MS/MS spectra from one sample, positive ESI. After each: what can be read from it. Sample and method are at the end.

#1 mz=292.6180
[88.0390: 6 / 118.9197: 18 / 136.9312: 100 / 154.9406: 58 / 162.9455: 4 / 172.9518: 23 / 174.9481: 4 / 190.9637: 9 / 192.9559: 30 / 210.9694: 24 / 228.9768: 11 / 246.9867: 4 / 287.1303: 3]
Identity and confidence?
Reads as inorganic or metal-containing ion. Confidence 0.80. RT 6.2 min.

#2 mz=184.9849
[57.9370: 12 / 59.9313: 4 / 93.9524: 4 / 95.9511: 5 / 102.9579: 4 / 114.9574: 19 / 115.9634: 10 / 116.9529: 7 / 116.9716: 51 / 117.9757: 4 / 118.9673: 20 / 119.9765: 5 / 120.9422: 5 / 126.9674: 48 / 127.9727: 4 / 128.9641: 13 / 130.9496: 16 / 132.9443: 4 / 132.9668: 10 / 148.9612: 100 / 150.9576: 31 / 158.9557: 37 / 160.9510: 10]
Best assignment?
Reads as inorganic or metal-containing ion. Confidence 0.80. RT 11.0 min.

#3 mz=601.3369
[95.0849: 2 / 98.9841: 3 / 109.0296: 1 / 155.0090: 12 C3H8O5P+ / 173.0210: 5 C3H10O6P+ / 261.0361: 3 / 267.2628: 2 / 285.2744: 1 / 313.1522: 6 / 314.1571: 1 / 317.0699: 2 / 335.0682: 1 / 341.3049: 100 C21H41O3+ / 342.3097: 26 / 343.3142: 1 / 421.2642: 2 / 429.3227: 1 / 565.3176: 3]
What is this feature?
Likely the lipid LPI 18:0 (C27H53O12P, [M+H]+). Confidence 0.78. RT 7.0 min.

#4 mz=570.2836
[88.0388: 10 C3H6NO2+ / 98.9844: 9 H4O4P+ / 106.0497: 7 C3H8NO3+ / 107.0868: 6 / 119.0840: 7 / 120.9636: 6 / 131.0842: 11 C10H11+ / 145.1011: 8 C11H13+ / 147.1158: 5 C11H15+ / 155.0091: 8 C3H8O5P+ / 159.1161: 5 C12H15+ / 171.1164: 6 C13H15+ / 173.0197: 17 C3H10O6P+ / 175.1496: 5 / 184.0730: 100 C5H15NO4P+ / 195.0040: 6 C5H8O6P+ / 207.9962: 9 / 227.1816: 5 / 311.2379: 6 / 361.2711: 6 C23H37O3+ / 385.2744: 43 C25H37O3+ (loss of C3H8NO6P) / 386.2787: 14 / 387.2802: 5 / 398.2714: 5 / 463.2199: 8 C25H36O6P+ (loss of C3H9NO3) / 481.2323: 39 C25H38O7P+ (loss of C3H7NO2) / 482.2397: 11 C25H39O7P+• / 568.2682: 11]
Annotation?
Likely the lipid LPS 22:6 (C28H44NO9P, [M+H]+). Confidence 0.81. RT 6.2 min.

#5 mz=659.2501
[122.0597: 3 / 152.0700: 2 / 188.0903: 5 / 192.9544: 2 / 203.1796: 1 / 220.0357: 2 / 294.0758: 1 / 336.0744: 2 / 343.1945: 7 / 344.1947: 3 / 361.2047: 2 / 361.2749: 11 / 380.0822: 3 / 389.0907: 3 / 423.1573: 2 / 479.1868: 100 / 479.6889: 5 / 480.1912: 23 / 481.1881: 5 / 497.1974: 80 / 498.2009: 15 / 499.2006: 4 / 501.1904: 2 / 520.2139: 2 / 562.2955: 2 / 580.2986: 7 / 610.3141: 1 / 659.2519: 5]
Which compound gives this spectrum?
Mass differences fit C6H10O5 to 497.1974, C6H12O6 to 479.1868. RT 6.2 min.

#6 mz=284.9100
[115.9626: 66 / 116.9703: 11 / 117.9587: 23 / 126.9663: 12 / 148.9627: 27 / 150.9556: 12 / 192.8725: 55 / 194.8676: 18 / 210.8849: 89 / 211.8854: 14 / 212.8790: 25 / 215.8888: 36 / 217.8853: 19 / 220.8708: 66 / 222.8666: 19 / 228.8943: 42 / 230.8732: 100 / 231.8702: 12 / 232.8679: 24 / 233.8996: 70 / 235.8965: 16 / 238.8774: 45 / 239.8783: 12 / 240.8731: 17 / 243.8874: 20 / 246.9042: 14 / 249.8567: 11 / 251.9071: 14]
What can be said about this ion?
Reads as inorganic or metal-containing ion. Confidence 0.80. RT 11.5 min.

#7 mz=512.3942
[84.0842: 3 / 102.0888: 9 / 123.1172: 19 C9H15+ / 124.1185: 5 / 255.2306: 37 C16H31O2+ / 256.2341: 6 / 272.2573: 3 / 312.2889: 100 C19H38NO2+ / 313.2919: 22 / 314.2981: 3 / 338.3048: 6 C21H40NO2+ (loss of C8H14O4) / 394.3636: 2 / 512.3931: 25 precursor]
Which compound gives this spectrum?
C29H54NO6+; most likely C29H53NO6 as [M+H]+. No structure assigned. This scan alone may not settle the call. Confidence 0.71. RT 6.8 min.
Ranked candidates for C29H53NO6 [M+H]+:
  13% CCCCCCCCCCCCCC(=O)OCCN1C(C)(C)CC(OC(=O)CCC(=O)O)CC1(C)C (in silico)
  87% not listed

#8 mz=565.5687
[184.8915: 3 / 281.2950: 22 C18H37N2+ / 282.2786: 93 C18H36NO+ / 283.2823: 25 / 299.3042: 21 C18H39N2O+ / 300.3097: 5 / 309.3255: 18 C20H41N2+ / 310.3111: 100 / 311.3134: 33 / 312.3260: 3 / 327.3370: 29 C20H43N2O+ / 328.3400: 8 / 563.3800: 4 / 565.5728: 10]
Identity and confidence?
The ion is C36H73N2O2+. Confidence 1.00. RT 9.4 min.

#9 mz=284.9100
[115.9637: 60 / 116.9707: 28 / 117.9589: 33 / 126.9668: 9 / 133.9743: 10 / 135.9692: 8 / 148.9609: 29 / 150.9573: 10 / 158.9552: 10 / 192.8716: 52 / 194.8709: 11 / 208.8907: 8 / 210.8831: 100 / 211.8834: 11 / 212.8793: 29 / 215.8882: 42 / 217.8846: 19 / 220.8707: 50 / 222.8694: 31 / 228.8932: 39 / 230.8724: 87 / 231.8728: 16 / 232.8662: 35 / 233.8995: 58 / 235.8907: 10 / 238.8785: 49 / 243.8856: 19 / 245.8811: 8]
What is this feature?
Reads as inorganic or metal-containing ion. Confidence 0.80. RT 10.4 min.

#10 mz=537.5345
[254.2442: 1 / 280.8679: 2 / 281.2939: 14 C18H37N2+ / 282.2791: 100 C18H36NO+ / 283.2830: 19 / 284.2858: 1 / 285.8144: 1 / 299.3058: 18 C18H39N2O+ / 300.3080: 3 / 307.7986: 1 / 310.3150: 1 / 318.7913: 8 / 319.7961: 1 / 325.8085: 1 / 336.8016: 6 / 354.8133: 1 / 363.7895: 7 / 381.7985: 6 / 397.7882: 1 / 408.7871: 6 / 409.7881: 1 / 415.8112: 1 / 426.7993: 6 / 427.7973: 1 / 453.7831: 2 / 471.7942: 4 / 489.8060: 1 / 537.5383: 3 precursor]
Annotation?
Tentatively N-[2-(hexadecanoylamino)ethyl]hexadecanamide, CCCCCCCCCCCCCCCC(=O)NCCNC(=O)CCCCCCCCCCCCCCC or a related isomer (C34H68N2O2, [M+H]+). Likely class: Fatty Acyls. Confidence 0.66. RT 11.3 min.
Ranked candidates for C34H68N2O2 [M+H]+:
  66% N-[2-(hexadecanoylamino)ethyl]hexadecanamide, CCCCCCCCCCCCCCCC(=O)NCCNC(=O)CCCCCCCCCCCCCCC
  34% not listed

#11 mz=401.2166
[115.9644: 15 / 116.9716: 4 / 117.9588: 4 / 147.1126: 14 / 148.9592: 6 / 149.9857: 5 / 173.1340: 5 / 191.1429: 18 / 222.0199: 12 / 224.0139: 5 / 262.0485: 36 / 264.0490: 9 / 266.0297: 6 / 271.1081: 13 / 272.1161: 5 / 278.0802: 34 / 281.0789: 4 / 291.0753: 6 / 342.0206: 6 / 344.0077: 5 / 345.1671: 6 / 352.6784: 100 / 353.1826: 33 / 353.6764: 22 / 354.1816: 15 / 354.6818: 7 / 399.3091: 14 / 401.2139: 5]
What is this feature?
Reads as metal adduct ion. Confidence 0.53. RT 11.4 min.

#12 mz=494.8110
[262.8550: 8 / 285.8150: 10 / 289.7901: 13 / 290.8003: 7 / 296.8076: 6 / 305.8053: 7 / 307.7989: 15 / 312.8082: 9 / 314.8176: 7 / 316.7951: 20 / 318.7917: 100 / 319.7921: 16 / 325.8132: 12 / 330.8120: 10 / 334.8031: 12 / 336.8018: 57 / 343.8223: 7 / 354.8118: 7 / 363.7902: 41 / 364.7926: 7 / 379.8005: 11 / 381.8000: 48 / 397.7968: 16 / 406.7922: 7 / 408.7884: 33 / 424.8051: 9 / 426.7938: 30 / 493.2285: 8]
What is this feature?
Reads as inorganic or metal-containing ion. Confidence 0.80. RT 10.7 min.

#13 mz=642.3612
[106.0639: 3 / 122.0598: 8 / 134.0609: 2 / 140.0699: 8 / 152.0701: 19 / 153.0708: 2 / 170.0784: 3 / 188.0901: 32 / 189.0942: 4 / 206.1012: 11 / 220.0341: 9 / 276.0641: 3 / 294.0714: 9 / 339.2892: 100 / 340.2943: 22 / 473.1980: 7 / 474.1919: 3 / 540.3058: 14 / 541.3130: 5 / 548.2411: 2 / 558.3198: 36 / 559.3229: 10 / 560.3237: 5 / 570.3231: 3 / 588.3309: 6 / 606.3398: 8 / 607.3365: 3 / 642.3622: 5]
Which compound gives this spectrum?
Fragments with one fitting formula: 152.0701 C8H10NO2+, 122.0598 C7H8NO+. RT 6.4 min.

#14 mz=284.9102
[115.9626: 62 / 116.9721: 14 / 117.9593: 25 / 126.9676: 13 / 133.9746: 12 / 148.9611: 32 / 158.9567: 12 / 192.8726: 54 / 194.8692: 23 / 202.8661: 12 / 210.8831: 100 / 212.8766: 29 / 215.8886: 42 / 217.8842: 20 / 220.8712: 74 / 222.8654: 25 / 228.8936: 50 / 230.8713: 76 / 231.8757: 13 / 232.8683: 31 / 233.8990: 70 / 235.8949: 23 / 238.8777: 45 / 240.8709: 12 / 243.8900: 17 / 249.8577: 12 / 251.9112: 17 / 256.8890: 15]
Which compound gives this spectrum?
Reads as inorganic or metal-containing ion. Confidence 0.80. RT 10.9 min.

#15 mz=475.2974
[91.0557: 5 / 120.0820: 6 / 251.0464: 83 C12H12O4P+ / 252.0492: 10 / 307.1088: 100 C16H20O4P+ (loss of C12H24) / 308.1118: 18 / 343.1893: 7 / 363.1723: 76 C20H28O4P+ (loss of C8H16) / 364.1757: 11 / 419.2354: 5]
Which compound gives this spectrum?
C28H44O4P+; most likely C28H43O4P as [M+H]+. No structure assigned. Likely class: Organic phosphoric acids and derivatives. Confidence 0.90. RT 8.0 min.
Ranked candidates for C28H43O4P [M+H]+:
  30% bis(2,4-ditert-butylphenyl) hydrogen phosphate, CC(C)(C)c1ccc(OP(=O)(O)Oc2ccc(C(C)(C)C)cc2C(C)(C)C)c(C(C)(C)C)c1
  7% bis(2,6-ditert-butylphenyl) hydrogen phosphate, CC(C)(C)c1cccc(C(C)(C)C)c1OP(=O)(O)Oc1c(C(C)(C)C)cccc1C(C)(C)C
  4% CC(C)(C)CC(C)(C)c1ccc(OP(=O)(O)Oc2ccc(C(C)(C)CC(C)(C)C)cc2)cc1
  3% bis(3,5-ditert-butylphenyl) hydrogen phosphate, CC(C)(C)c1cc(OP(=O)(O)Oc2cc(C(C)(C)C)cc(C(C)(C)C)c2)cc(C(C)(C)C)c1
  56% not listed

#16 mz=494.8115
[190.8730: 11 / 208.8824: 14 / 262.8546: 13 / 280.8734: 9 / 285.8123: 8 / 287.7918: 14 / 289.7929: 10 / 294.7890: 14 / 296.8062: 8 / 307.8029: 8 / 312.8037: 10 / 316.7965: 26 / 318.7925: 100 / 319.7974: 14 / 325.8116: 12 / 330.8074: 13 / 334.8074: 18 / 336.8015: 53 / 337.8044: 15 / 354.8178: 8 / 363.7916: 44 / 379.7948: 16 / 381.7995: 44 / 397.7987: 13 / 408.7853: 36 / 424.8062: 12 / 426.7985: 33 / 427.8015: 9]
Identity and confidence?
Reads as inorganic or metal-containing ion. Confidence 0.80. RT 11.2 min.

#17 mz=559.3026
[81.0692: 6 C6H9+ / 91.0546: 14 C7H7+ / 95.0859: 6 C7H11+ / 98.9830: 16 H4O4P+ / 107.0860: 7 C8H11+ / 119.0866: 12 / 121.1005: 13 C9H13+ / 131.0741: 7 / 133.0995: 11 / 143.0831: 7 / 145.1048: 7 / 147.1147: 6 / 149.1313: 10 C11H17+ / 155.0101: 29 C3H8O5P+ / 155.0823: 6 C5H16O3P+ / 159.1120: 8 / 161.1318: 6 C12H17+ / 173.0193: 16 C3H10O6P+ / 173.1324: 10 C13H17+ / 215.1761: 7 / 217.1979: 6 / 255.2303: 6 C16H31O2+ / 271.2424: 6 C20H31+ / 312.2894: 22 / 313.2520: 7 C22H33O+ / 387.2894: 100 C25H39O3+ (loss of C3H9O6P) / 388.2937: 28 / 556.4147: 7]
Identity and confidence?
Likely the lipid LPG 22:5 (C28H47O9P, [M+H]+). Confidence 0.76. RT 6.8 min.

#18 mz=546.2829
[88.0394: 17 C3H6NO2+ / 98.9839: 20 H4O4P+ / 106.0487: 11 C3H8NO3+ / 117.0701: 6 C9H9+ / 119.0841: 17 C9H11+ / 121.0999: 12 C9H13+ / 129.0559: 8 / 131.0840: 11 C10H11+ / 133.1002: 14 C10H13+ / 145.0993: 7 / 147.1157: 8 C11H15+ / 155.0091: 12 C3H8O5P+ / 159.1162: 6 C12H15+ / 161.1318: 7 C12H17+ / 171.1157: 9 C13H15+ / 173.0208: 36 C3H10O6P+ / 175.1482: 7 C13H19+ / 184.0730: 7 C5H15NO4P+ / 185.1322: 7 C14H17+ / 189.1632: 11 C14H21+ / 203.1786: 26 C15H23+ / 260.0528: 6 / 269.2263: 20 C20H29+ / 287.2375: 23 / 288.2430: 7 / 361.2736: 100 C23H37O3+ (loss of C3H8NO6P) / 362.2771: 32 / 374.2691: 18 C23H36NO3+ (loss of C3H9O6P)]
What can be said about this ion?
Tentatively the lipid LPS 20:4 (C26H44NO9P, [M+H]+). Confidence 0.58. RT 6.2 min.

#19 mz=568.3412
[86.0970: 5 C5H12N+ / 104.1068: 28 C5H14NO+ / 105.1093: 2 / 119.0851: 1 / 124.9993: 5 C2H6O4P+ / 146.9809: 5 / 166.0569: 2 / 184.0726: 100 C5H15NO4P+ / 185.0754: 7 / 258.1116: 3 / 313.2708: 3 / 361.2794: 2 / 385.2738: 2 / 507.2498: 23 / 508.2541: 6 / 550.3320: 5 / 551.3320: 1 / 566.3235: 3 / 568.3387: 19 precursor]
Annotation?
Likely the lipid LPC 22:6 (C30H50NO7P, [M+H]+). Confidence 0.81. RT 6.3 min.

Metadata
Sample origin: Mus musculus
Instrument: impact
This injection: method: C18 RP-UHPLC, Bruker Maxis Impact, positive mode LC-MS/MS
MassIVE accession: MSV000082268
